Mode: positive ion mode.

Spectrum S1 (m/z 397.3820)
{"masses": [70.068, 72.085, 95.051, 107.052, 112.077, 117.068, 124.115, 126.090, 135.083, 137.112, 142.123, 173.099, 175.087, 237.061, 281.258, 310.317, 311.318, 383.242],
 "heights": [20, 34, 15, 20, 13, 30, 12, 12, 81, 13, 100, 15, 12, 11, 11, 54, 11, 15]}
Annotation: Ion formula probably C24H49N2O2+. Some main peaks are unassigned, so the spectrum may be mixed. Eluted at 95 s.

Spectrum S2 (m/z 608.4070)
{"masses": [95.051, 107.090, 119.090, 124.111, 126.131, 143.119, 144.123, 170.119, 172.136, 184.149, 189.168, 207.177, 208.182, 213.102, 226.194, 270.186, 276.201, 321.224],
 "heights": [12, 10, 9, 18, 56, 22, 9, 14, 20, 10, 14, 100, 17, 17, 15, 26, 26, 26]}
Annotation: Small ions: 143.119 C7H15N2O+. Eluted at 268 s.

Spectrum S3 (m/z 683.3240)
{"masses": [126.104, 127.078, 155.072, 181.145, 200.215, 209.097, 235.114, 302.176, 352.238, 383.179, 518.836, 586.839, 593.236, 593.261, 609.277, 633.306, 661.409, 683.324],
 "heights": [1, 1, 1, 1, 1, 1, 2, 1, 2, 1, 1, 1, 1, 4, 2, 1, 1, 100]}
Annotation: Small ions: 126.104 C6H12N3+. Eluted at 173 s.

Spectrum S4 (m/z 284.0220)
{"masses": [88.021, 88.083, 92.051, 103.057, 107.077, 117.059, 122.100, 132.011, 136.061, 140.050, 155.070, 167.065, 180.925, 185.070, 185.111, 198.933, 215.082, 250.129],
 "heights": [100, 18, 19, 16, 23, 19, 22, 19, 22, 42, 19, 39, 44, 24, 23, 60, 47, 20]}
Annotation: Small ions: 92.051 C6H6N+. Eluted at 137 s.

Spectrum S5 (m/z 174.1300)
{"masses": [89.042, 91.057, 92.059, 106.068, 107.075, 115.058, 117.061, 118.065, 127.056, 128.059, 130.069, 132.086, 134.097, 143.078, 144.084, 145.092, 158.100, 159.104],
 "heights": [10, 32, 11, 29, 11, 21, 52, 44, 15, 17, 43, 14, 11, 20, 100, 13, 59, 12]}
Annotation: Ion formula probably C12H16N+. This scan alone may not settle the call. Some main peaks are unassigned, so the spectrum may be mixed. Eluted at 88 s.

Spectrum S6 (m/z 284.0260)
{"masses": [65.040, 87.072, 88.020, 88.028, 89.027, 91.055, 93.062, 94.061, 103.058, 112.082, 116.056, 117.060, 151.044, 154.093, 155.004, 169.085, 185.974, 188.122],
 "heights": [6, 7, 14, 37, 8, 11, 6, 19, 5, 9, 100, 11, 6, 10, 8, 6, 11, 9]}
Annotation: Small ions: 65.040 C5H5+. Eluted at 129 s.

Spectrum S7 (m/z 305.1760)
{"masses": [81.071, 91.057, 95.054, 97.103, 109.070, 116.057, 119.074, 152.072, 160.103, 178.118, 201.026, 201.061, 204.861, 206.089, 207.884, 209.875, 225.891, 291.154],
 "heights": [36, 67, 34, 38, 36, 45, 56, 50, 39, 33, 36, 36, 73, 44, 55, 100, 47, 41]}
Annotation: Small ions: 81.071 C6H9+. Eluted at 147 s.

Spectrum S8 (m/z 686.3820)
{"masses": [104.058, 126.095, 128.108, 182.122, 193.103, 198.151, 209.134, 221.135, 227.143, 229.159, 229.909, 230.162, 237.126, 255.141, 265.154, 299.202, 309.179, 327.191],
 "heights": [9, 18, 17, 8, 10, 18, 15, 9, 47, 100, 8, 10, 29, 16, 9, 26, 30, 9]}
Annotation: Small ions: 128.108 C7H14NO+. Eluted at 112 s.

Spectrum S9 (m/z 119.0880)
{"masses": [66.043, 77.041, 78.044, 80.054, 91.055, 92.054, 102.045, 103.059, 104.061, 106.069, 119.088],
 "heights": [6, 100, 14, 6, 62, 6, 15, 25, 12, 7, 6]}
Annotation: Precursor loses C3H6 to 77.041. Small ions: 91.055 C7H7+. Eluted at 203 s.

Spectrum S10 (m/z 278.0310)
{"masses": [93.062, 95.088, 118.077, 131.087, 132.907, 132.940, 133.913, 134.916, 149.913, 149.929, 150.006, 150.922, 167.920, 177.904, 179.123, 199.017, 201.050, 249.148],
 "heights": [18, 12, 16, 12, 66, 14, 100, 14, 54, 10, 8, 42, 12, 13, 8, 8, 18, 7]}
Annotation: Unknown. Eluted at 278 s.

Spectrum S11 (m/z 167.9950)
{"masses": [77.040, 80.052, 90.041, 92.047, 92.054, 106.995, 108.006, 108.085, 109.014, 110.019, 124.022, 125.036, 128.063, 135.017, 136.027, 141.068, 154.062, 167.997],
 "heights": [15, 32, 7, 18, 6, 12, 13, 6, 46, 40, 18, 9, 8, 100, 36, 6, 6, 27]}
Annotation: Tentatively 2-Mercaptobenzothiazole, Sc1nc2ccccc2s1 (C7H5NS2, [M+H]+). Some main peaks are unassigned, so the spectrum may be mixed. Eluted at 112 s.

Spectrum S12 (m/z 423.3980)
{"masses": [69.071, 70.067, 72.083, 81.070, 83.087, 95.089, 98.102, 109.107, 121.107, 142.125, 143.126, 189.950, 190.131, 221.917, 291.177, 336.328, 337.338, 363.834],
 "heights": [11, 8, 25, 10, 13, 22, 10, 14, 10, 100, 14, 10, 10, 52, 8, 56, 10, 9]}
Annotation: Ion formula probably C26H51N2O2+. Some main peaks are unassigned, so the spectrum may be mixed. Eluted at 107 s.

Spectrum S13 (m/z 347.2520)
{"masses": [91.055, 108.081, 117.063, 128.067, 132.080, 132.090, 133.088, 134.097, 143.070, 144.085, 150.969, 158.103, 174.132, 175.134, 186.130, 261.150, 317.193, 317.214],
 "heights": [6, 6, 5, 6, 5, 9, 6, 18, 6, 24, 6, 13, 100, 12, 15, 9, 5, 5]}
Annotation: Possibly a dimer of the ion at 174.132. Small ions: 134.097 C9H12N+, 91.055 C7H7+. Eluted at 242 s.

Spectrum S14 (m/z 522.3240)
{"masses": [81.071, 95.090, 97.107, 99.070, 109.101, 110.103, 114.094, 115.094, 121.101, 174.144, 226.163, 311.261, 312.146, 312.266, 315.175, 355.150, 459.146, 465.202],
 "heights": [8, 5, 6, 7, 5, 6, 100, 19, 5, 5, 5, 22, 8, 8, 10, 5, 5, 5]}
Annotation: Ion formula probably C25H49NO8P+. Some main peaks are unassigned, so the spectrum may be mixed. Eluted at 236 s.

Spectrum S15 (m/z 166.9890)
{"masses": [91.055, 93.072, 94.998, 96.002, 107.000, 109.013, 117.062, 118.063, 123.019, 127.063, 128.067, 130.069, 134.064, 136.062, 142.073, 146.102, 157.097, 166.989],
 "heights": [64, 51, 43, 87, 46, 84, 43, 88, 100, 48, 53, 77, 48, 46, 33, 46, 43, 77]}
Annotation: Unknown. Eluted at 274 s.

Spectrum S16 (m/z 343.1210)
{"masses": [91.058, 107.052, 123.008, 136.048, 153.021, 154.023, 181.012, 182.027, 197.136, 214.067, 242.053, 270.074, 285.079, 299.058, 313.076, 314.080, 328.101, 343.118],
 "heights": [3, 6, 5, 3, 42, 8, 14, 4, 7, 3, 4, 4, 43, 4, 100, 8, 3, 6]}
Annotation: The ion is C19H19O6+. Some main peaks are unassigned, so the spectrum may be mixed. Eluted at 126 s.

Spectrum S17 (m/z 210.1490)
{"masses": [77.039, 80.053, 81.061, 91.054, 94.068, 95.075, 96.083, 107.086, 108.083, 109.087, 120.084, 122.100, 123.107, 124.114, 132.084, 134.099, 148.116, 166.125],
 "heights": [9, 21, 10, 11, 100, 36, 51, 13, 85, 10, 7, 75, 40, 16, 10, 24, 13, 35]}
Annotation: Small ions: 166.125 C10H16NO+, 107.086 C8H11+, 77.039 C6H5+. Eluted at 134 s.

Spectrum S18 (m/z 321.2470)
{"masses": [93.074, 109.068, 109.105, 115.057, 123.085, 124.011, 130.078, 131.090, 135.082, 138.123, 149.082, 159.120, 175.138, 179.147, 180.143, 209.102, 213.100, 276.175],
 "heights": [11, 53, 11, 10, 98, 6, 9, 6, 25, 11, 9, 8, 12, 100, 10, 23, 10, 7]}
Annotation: Not annotated. Eluted at 233 s.

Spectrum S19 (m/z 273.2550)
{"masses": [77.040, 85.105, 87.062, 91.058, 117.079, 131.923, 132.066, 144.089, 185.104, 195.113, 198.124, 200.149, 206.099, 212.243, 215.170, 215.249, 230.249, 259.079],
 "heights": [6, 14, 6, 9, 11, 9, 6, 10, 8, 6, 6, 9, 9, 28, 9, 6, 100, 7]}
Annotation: Precursor loses HNCO to 230.249. Eluted at 264 s.

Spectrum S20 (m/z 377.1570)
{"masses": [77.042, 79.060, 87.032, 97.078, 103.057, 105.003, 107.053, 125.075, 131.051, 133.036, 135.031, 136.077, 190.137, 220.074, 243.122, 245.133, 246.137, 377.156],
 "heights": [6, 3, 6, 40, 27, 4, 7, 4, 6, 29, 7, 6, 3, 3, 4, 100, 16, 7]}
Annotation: Small ions: 136.077 C8H10NO+, 135.031 C5H3N4O+. Eluted at 88 s.

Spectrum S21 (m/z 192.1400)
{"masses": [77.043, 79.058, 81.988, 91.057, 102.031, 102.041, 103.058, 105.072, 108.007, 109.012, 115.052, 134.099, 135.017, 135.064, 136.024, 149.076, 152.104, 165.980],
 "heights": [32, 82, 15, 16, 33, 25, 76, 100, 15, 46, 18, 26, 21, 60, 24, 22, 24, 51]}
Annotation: Ion formula probably C12H18NO+. Some main peaks are unassigned, so the spectrum may be mixed. Eluted at 106 s.

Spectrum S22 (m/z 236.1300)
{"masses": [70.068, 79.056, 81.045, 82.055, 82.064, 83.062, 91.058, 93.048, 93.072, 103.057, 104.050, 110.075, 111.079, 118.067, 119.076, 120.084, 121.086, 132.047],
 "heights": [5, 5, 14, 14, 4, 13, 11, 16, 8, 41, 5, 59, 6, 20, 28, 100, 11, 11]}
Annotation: Ion C13H18NO3+, likely [M+H]+ of C13H17NO3; structure open. Some main peaks are unassigned, so the spectrum may be mixed. Eluted at 83 s.

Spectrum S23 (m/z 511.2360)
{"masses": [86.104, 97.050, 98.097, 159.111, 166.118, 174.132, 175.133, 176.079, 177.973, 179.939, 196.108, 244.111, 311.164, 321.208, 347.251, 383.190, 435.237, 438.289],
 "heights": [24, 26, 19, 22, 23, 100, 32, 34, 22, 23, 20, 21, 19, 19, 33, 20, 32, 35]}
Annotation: Small ions: 98.097 C6H12N+. Eluted at 225 s.

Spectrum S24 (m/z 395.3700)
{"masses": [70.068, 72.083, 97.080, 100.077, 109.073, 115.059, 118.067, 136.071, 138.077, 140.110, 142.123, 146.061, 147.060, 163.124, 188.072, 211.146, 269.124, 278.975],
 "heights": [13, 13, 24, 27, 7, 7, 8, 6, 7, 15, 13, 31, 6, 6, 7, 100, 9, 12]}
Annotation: Small ions: 163.124 C10H15N2+, 100.077 C5H10NO+. Eluted at 82 s.

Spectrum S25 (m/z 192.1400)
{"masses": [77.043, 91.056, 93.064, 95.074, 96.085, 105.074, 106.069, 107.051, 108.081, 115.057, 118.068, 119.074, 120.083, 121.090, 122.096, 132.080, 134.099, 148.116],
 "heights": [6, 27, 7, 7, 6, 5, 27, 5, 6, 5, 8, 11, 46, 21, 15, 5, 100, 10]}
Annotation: Ion C12H18NO+, likely [M+H]+ of C12H17NO; structure open. Some main peaks are unassigned, so the spectrum may be mixed. Eluted at 135 s.

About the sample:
Organism: Bacillus velezensis and Burkholderia glumae
Instrument: Xevo G2 Q-Tof
Preparation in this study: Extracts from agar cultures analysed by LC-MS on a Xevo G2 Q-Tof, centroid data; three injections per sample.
Treatment: co-culture with B. glumae
Setting: co-culture zone, pathogen side
Project: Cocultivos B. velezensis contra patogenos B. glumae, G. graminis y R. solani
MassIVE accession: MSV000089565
